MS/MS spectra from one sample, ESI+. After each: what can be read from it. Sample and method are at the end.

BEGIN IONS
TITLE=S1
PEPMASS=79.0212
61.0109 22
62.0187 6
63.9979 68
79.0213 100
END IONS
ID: C2H6OS, seen as [M+H]+; assigned to Dimethyl sulfoxide, C[S+](C)[O-]. Eluted at 18.2 min.
Ranked candidates for C2H6OS [M+H]+: Dimethyl sulfoxide, C[S+](C)[O-], p=0.90; other, p=0.10
Peak assignments: 61.0109 C2H5S+; 79.0213 C2H7OS+ (precursor)

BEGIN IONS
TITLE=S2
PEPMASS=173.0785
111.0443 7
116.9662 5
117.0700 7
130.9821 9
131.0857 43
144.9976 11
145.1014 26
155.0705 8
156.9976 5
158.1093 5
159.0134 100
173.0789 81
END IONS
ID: Tentative composition C6H14NaO4+. Another ion of the same compound would help confirm this. Eluted at 18.2 min.

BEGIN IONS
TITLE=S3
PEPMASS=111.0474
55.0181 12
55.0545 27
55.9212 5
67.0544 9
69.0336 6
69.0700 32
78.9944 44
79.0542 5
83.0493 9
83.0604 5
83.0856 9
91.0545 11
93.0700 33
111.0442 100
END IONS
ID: No confident match or formula. Eluted at 18.3 min.

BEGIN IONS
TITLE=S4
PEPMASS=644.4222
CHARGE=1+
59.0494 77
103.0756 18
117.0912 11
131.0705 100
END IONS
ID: Ion C30H62NO13+, likely [M+NH4]+ of C30H58O13; structure open. Eluted at 18.3 min.
Peak assignments: 59.0494 C3H7O+; 103.0756 C5H11O2+; 117.0912 C6H13O2+; 131.0705 C6H11O3+

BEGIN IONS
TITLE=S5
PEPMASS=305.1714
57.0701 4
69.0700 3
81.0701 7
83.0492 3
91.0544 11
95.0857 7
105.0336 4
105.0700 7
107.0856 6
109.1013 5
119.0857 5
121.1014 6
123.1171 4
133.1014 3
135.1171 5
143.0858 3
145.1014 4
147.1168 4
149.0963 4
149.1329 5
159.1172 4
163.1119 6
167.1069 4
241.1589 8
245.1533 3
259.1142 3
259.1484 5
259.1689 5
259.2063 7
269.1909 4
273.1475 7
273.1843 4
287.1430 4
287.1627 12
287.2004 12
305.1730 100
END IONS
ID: Tentative composition C16H26NaO4+. A better scan would help confirm this. Eluted at 18.4 min.
Peak assignments: 57.0701 C4H9+; 69.0700 C5H9+; 81.0701 C6H9+; 83.0492 C5H7O+; 91.0544 C7H7+; 95.0857 C7H11+; 105.0336 C7H5O+; 105.0700 C8H9+; 107.0856 C8H11+; 109.1013 C8H13+; 119.0857 C9H11+; 121.1014 C9H13+; 123.1171 C9H15+; 133.1014 C10H13+; 135.1171 C10H15+; 143.0858 C11H11+; 145.1014 C11H13+; 147.1168 C11H15+; 149.0963 C10H13O+; 149.1329 C11H17+; 159.1172 C12H15+; 163.1119 C11H15O+; 167.1069 C10H15O2+; 245.1533 C16H21O2+; 273.1475 C15H22NaO3+; 287.1627 C16H24NaO3+; 305.1730 C16H26NaO4+ (precursor)

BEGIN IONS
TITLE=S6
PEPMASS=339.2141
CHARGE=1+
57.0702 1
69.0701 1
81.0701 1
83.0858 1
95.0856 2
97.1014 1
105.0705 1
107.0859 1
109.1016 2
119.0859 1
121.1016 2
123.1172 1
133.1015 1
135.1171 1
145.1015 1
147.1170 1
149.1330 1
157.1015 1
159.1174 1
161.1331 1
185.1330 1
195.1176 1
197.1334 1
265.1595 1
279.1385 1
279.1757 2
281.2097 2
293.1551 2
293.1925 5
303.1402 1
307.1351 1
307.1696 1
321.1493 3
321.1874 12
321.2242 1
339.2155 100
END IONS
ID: Low-mass fragments fit 161.1331 C12H17+, 159.1174 C12H15+, 157.1015 C12H13+, 149.1330 C11H17+, 147.1170 C11H15+, 145.1015 C11H13+, 135.1171 C10H15+, 133.1015 C10H13+, 123.1172 C9H15+, 121.1016 C9H13+, 119.0859 C9H11+, 109.1016 C8H13+, 107.0859 C8H11+, 105.0705 C8H9+, 97.1014 C7H13+, 95.0856 C7H11+, 83.0858 C6H11+, 81.0701 C6H9+, 69.0701 C5H9+, 57.0702 C4H9+. Eluted at 18.4 min.

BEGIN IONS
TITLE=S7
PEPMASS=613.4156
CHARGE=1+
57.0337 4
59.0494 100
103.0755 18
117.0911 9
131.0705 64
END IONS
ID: Tentative composition C30H61O12+. Another ion of the same compound would help confirm this. Eluted at 18.4 min.
Peak assignments: 57.0337 C3H5O+; 59.0494 C3H7O+; 103.0755 C5H11O2+; 117.0911 C6H13O2+; 131.0705 C6H11O3+

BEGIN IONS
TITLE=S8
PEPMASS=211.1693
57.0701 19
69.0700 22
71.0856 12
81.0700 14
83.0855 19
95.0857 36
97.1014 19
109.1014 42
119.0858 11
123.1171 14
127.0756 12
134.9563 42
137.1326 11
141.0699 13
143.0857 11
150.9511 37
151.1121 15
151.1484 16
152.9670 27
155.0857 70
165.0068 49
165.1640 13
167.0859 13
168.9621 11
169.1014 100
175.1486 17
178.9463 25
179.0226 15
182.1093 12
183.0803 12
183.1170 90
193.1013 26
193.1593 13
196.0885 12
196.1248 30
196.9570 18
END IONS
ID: Tentative composition C13H23O2+. Eluted at 18.4 min.

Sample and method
Mass spectrometer: Q Exactive HF
Preparation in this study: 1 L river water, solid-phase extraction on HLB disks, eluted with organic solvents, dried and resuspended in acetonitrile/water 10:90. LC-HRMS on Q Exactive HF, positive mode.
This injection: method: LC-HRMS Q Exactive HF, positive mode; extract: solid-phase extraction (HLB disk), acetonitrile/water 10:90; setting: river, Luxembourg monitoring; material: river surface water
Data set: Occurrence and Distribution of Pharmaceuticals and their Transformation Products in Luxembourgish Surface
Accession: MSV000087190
